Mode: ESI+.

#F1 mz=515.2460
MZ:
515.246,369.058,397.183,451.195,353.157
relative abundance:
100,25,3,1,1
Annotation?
Ion formula probably C23H40NaO11+. Another ion of the same compound would help confirm this. tR 5.4 min.

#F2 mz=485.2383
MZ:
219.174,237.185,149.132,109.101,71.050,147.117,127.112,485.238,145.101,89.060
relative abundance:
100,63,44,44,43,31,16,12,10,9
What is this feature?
Ion formula probably C24H37O10+. Confidence 0.66. tR 5.4 min.

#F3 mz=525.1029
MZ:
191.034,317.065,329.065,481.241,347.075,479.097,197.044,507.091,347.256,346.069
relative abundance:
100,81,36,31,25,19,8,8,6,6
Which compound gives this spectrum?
Ion formula probably C26H21O12+. Confidence 0.60. tR 5.4 min.

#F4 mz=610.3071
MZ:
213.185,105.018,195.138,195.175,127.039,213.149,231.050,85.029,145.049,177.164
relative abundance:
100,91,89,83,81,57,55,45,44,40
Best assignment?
Ion formula probably C27H48NO14+. Confidence 0.88. tR 5.0 min.

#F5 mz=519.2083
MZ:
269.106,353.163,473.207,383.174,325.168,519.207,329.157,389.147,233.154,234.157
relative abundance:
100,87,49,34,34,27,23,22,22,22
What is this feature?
Ion formula probably C23H35O13+. Another ion of the same compound would help confirm this. tR 5.0 min.

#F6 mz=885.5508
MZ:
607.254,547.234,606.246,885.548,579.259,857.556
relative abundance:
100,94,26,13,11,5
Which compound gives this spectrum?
Tentatively Pheophytin-b, C=Cc1c(C)c2cc3nc(c4c5[nH]c(cc6nc(cc1[nH]2)C(C=O)=C6CC)c(C)c5C(=O)C4C(=O)OC)C(CCC(=O)OCC=C(C)CCCC(C)CCCC(C)CCCC(C)C)C3C or a related isomer (C55H72N4O6, [M+H]+). Likely class: Tetrapyrroles and derivatives. Confidence 0.67. tR 7.6 min.
Ranked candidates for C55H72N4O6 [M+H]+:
- Pheophytin-b, C=Cc1c(C)c2cc3nc(c4c5[nH]c(cc6nc(cc1[nH]2)C(C=O)=C6CC)c(C)c5C(=O)C4C(=O)OC)C(CCC(=O)OCC=C(C)CCCC(C)CCCC(C)CCCC(C)C)C3C, p=67%
- something else, p=33%

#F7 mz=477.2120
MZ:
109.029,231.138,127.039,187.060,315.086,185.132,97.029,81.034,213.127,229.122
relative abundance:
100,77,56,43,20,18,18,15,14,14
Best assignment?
Ion C25H33O9+, likely [M+H]+ of C25H32O9; structure open. Likely class: Prenol lipids. Confidence 0.83. tR 5.2 min.

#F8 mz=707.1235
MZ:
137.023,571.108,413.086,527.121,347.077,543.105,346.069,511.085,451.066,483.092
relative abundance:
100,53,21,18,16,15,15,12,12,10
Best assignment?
Candidate ion formulas, none certain: C32H28NaO17+ 0.11. tR 6.1 min.

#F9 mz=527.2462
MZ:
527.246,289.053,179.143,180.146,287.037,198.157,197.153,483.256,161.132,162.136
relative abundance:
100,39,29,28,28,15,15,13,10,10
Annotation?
Ion C24H40NaO11+, likely [M+Na]+ of C24H40O11; structure open. Confidence 0.85. tR 5.1 min.

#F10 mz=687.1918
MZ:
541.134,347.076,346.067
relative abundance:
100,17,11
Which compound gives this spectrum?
Ion formula probably C31H36NaO16+. This scan alone may not settle the call. Confidence 0.89. tR 6.0 min.

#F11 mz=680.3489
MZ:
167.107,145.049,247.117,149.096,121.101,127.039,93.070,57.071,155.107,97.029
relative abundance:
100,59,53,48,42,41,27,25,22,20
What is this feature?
Fragments with one fitting formula: 127.039 C6H7O3+, 121.101 C9H13+, 93.070 C7H9+. tR 5.5 min.

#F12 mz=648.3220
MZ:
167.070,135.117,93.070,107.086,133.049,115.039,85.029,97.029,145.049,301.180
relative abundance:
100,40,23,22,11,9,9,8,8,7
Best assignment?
Ion formula probably C30H50NO14+. Confidence 0.51. tR 5.2 min.

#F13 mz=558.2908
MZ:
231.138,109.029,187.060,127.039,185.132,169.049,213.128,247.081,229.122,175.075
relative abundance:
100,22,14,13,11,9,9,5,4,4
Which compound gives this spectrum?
Ion formula probably C27H44NO11+. Confidence 0.84. tR 5.4 min.

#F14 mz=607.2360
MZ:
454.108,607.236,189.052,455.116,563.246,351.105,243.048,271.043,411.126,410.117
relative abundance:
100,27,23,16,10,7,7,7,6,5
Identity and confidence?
Ion formula probably C28H40NaO13+. Confidence 0.77. tR 5.9 min.
Ranked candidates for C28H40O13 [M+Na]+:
- COc1cc(CC(CO)C(COC2OC(CO)C(O)C(O)C2O)Cc2cc(OC)c(O)c(OC)c2)cc(OC)c1O, p=14%
- something else, p=86%

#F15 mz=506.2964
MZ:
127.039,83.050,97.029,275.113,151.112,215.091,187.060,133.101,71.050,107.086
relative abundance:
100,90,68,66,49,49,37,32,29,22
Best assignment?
Ion formula probably C24H44NO10+. Confidence 0.64. tR 5.3 min.

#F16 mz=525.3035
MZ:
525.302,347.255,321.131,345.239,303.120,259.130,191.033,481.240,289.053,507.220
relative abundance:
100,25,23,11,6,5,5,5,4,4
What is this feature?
Ion formula probably C26H46NaO9+. Confidence 0.58. tR 5.1 min.
Ranked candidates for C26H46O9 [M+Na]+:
- CC(=O)OCC1OC(OCCCCCCCCC=CCCCCCCCC(=O)O)C(O)C(O)C1O, p=14%
- something else, p=86%

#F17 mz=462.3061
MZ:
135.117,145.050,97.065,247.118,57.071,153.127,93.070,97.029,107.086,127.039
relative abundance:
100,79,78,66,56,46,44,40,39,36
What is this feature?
Ion formula probably C23H44NO8+. Confidence 0.71. tR 6.0 min.

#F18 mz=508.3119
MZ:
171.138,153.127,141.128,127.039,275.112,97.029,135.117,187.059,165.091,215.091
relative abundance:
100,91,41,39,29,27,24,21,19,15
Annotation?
Ion formula probably C24H46NO10+. Confidence 0.63. tR 5.5 min.

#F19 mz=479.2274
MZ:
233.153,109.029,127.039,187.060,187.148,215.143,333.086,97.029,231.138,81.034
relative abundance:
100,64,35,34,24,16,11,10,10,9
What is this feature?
Ion C25H35O9+, likely [M+H]+ of C25H34O9; structure open. Likely class: Prenol lipids. Confidence 0.82. tR 5.7 min.

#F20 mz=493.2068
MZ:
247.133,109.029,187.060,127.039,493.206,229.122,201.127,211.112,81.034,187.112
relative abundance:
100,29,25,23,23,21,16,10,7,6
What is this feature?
Ion C25H33O10+, likely [M+H]+ of C25H32O10; structure open. Confidence 0.73. tR 5.9 min.

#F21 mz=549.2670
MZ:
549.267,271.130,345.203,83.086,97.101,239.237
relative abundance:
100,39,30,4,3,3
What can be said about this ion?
Ion formula probably C27H42NaO10+. Confidence 0.64. tR 6.8 min.

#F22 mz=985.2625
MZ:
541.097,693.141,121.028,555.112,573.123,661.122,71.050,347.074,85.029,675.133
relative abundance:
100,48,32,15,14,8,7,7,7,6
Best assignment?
Ion formula probably C46H49O24+. Another ion of the same compound would help confirm this. tR 5.8 min.

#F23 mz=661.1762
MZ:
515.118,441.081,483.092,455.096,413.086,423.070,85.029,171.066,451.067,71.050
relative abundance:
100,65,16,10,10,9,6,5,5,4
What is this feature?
Ion formula probably C29H34NaO16+. Another ion of the same compound would help confirm this. Confidence 0.70. tR 5.9 min.

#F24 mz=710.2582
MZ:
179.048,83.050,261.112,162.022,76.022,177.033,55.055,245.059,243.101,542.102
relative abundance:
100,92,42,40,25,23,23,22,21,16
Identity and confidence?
Fragments with one fitting formula: 83.050 C5H7O+, 55.055 C4H7+. tR 5.4 min.

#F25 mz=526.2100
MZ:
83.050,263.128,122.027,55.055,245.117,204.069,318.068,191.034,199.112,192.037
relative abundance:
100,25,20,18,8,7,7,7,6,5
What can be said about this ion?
Ion formula probably C25H36NO9S+. Confidence 0.60. tR 5.4 min.

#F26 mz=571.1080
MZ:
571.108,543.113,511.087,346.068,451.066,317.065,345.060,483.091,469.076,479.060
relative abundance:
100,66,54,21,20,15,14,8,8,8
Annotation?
Candidate ion formulas, none certain: C27H23O14+ 0.90. Losses from the precursor: CO to 543.113, C2H4O2 to 511.087. tR 5.9 min.

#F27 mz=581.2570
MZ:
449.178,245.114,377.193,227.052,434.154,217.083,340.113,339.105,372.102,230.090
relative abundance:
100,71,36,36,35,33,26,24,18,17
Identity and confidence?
Ion formula probably C29H41O12+. This scan alone may not settle the call. tR 6.1 min.

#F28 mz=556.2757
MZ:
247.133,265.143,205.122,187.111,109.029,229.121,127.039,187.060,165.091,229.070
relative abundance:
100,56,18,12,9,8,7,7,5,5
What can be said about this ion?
Ion formula probably C27H42NO11+. Likely class: Prenol lipids. Confidence 0.81. tR 5.7 min.

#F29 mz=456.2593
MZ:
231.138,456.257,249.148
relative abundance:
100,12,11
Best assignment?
Ion formula probably C23H38NO8+. This scan alone may not settle the call. Confidence 0.74. tR 5.1 min.

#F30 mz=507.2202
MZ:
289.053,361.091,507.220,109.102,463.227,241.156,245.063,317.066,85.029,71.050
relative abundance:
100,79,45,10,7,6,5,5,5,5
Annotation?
Ion formula probably C24H36NaO10+. Confidence 0.87. tR 5.8 min.

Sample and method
Organism: Tetraneuris herbacea
Acquired on: Orbitrap Fusion
Material: leaf
Setting: botanical garden, adult live plants
Project: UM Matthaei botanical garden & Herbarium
